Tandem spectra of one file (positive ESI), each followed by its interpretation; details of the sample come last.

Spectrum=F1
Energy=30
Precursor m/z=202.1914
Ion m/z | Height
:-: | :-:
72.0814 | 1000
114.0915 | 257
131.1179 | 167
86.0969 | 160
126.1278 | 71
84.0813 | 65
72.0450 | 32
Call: Assigned ions: 131.1179 C6H15N2O+, 114.0915 C6H12NO+, 72.0814 C4H10N+. [M+H]+ of C10H23N3O; best candidate, uncertain: N-[4-(4-aminobutylamino)butyl]acetamide, CC(=O)NCCCCNCCCCN.
Ranked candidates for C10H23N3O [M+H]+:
- N-[4-(4-aminobutylamino)butyl]acetamide, CC(=O)NCCCCNCCCCN, p=0.69
- other, p=0.31

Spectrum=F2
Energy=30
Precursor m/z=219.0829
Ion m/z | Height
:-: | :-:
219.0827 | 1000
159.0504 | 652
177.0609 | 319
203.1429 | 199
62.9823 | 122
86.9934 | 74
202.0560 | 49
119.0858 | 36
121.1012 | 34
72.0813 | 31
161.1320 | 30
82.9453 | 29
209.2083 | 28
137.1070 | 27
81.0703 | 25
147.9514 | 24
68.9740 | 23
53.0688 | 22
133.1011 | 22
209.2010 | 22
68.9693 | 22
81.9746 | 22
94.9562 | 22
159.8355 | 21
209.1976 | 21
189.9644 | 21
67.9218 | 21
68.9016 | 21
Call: By mass alone: 121.1012 C9H13+, 119.0858 C9H11+.

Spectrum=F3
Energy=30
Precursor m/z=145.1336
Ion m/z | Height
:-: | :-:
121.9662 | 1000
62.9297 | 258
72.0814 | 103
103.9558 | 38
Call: Tentative composition C7H17N2O+. The call may need more than this one scan. Some main peaks are unassigned, so the spectrum may be mixed.

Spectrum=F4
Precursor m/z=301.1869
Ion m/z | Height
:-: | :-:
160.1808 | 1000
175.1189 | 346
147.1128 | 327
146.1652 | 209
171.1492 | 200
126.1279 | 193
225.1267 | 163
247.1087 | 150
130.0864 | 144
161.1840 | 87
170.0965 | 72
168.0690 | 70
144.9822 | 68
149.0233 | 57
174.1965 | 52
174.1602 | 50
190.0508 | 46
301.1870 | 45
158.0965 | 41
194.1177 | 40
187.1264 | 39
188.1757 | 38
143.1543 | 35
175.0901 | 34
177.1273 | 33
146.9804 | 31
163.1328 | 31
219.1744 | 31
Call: By mass alone: 160.1808 C8H22N3+, 147.1128 C6H15N2O2+, 146.1652 C7H20N3+. Candidate ion formulas, none certain: C13H25N4O4+ 0.33.

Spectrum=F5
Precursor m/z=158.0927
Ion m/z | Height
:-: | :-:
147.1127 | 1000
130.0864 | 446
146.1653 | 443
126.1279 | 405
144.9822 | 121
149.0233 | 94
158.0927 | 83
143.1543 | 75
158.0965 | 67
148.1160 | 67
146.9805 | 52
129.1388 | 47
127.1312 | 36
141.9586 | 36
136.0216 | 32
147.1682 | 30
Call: The ion is C6H12N3O2+. This scan alone may not settle the call. Some main peaks are unassigned, so the spectrum may be mixed.

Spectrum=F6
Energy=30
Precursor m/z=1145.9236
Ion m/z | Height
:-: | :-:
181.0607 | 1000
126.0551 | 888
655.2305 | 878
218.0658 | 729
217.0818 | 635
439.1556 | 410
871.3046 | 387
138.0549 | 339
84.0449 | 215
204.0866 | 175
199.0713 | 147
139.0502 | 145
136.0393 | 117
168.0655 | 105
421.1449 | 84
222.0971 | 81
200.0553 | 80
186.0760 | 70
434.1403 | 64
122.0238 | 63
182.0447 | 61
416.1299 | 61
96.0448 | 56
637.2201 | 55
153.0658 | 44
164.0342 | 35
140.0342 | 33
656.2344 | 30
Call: By mass alone: 138.0549 C7H8NO2+, 126.0551 C6H8NO2+, 84.0449 C4H6NO+.

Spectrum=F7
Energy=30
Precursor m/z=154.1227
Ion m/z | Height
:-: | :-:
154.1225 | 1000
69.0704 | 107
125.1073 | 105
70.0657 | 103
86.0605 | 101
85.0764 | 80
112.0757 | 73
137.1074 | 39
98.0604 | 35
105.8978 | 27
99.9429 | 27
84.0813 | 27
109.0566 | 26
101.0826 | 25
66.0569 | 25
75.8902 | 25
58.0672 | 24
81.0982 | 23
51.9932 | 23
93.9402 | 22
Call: Losses from the precursor: C3H6 to 112.0757, C4H8 to 98.0604, C5H8 to 86.0605. Fragments: 70.0657 C4H8N+, 69.0704 C5H9+. The ion is C9H16NO+.

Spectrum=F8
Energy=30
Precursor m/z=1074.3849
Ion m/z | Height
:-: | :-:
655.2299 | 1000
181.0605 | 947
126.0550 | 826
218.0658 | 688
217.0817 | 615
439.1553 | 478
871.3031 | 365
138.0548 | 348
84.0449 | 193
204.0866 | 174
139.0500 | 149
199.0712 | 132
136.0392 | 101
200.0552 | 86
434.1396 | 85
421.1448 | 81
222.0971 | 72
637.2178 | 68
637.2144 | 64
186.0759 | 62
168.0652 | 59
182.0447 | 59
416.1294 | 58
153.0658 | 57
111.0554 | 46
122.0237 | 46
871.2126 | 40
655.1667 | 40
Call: By mass alone: 138.0548 C7H8NO2+, 126.0550 C6H8NO2+, 84.0449 C4H6NO+.

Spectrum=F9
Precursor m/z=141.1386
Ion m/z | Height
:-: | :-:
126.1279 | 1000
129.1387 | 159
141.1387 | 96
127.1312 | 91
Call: Ion C8H17N2+, likely [M+H]+ of C8H16N2; structure open.

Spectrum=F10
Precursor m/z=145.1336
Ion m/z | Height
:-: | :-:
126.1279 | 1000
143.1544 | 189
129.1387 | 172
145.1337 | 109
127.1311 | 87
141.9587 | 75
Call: Tentative composition C7H17N2O+. Some main peaks are unassigned, so the spectrum may be mixed.

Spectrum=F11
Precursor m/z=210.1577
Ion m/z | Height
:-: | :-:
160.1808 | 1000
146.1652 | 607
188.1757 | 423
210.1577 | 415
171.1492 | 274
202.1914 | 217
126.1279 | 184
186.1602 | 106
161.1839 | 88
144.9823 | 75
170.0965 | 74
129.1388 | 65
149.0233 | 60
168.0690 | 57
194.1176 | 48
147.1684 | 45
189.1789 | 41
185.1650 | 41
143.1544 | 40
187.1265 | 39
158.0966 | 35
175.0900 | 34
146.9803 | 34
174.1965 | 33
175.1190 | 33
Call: By mass alone: 171.1492 C9H19N2O+, 146.1652 C7H20N3+, 126.1279 C8H16N+.

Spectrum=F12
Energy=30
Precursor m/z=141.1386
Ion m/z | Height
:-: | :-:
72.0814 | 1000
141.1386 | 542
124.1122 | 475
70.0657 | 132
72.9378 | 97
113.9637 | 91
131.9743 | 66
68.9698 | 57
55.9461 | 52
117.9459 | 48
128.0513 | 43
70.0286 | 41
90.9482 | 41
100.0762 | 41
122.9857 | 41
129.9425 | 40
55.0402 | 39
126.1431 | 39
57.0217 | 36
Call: Losses from the precursor: NH3 to 124.1122. Ion C8H17N2+, likely [M+H]+ of C8H16N2; structure open. This scan alone may not settle the call.

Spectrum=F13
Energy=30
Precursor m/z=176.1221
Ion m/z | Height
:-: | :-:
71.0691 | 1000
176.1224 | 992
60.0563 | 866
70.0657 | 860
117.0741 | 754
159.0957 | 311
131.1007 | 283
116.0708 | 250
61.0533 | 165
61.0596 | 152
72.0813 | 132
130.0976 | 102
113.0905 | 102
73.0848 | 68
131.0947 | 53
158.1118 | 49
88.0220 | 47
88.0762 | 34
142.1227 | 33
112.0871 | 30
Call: Losses from the precursor: NH3 to 159.0957, CH3NO to 131.1007. The ion is C6H15N4O2+. The selected precursor is its M+1 isotope peak.

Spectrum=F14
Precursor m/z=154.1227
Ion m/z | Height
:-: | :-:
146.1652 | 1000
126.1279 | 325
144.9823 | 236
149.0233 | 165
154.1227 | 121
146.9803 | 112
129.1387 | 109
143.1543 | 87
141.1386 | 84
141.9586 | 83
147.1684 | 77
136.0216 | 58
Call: Losses from the precursor: CO to 126.1279. Tentative composition C9H16NO+. Some main peaks are unassigned, so the spectrum may be mixed.

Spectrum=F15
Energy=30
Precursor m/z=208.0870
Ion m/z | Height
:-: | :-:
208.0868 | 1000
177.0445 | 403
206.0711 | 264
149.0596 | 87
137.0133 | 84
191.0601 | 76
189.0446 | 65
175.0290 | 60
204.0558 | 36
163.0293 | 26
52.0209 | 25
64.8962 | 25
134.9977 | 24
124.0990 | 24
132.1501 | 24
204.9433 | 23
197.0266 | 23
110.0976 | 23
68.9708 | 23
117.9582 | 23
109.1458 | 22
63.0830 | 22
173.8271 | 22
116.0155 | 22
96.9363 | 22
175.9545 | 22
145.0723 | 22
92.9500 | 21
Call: Losses from the precursor: NH3 to 191.0601, CH5N to 177.0445.

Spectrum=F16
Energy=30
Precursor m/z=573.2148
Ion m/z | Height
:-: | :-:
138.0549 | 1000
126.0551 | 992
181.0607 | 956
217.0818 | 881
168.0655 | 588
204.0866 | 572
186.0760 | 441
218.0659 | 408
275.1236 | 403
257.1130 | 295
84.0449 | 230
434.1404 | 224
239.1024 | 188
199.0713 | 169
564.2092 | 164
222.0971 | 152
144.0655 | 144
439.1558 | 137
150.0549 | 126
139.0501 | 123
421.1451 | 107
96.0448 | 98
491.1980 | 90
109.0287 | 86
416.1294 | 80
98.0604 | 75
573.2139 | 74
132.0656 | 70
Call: By mass alone: 168.0655 C8H10NO3+, 138.0549 C7H8NO2+, 126.0551 C6H8NO2+.

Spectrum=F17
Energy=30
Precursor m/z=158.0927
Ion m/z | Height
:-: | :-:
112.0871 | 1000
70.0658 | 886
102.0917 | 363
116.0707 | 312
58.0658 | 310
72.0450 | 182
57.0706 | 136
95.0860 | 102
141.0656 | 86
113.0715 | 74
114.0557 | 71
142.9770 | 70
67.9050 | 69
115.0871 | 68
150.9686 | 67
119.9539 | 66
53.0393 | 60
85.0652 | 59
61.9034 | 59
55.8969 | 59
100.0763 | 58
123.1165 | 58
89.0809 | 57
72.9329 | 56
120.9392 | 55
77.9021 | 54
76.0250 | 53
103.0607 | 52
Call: Losses from the precursor: CH2O2 to 112.0871. Candidate ion formulas, none certain: C6H12N3O2+ 0.91. If right, neutral C6H11N3O2, [M+H]+. Assuming C6H12N3O2+: main product ions: 112.0871 C5H10N3+, 70.0658 C4H8N+.

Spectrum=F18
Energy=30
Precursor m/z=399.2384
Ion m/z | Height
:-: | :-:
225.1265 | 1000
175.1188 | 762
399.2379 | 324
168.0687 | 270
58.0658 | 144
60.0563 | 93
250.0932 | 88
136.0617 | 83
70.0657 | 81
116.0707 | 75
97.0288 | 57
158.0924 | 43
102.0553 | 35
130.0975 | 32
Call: By mass alone: 136.0617 C5H6N5+, 116.0707 C5H10NO2+, 70.0657 C4H8N+.

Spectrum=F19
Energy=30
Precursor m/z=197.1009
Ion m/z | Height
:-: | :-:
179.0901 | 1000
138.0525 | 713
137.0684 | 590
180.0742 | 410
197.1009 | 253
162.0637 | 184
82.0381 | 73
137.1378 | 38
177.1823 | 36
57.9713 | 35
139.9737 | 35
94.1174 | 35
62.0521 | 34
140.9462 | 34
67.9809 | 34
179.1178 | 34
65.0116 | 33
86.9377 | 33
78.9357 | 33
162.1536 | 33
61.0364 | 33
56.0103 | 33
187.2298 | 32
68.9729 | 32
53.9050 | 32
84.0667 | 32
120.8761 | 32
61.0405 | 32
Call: Losses from the precursor: NH3 to 180.0742, H2O to 179.0901, H2O + NH3 to 162.0637. Fragments: 179.0901 C6H12N4NaO+, 138.0525 C5H9NNaO2+. Likely Arginine, NC(N)=NCCCC(N)C(=O)O (C6H14N4O2, [M+Na]+).
Ranked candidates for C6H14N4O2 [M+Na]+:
- Arginine, NC(N)=NCCCC(N)C(=O)O, p=0.75
- other, p=0.25
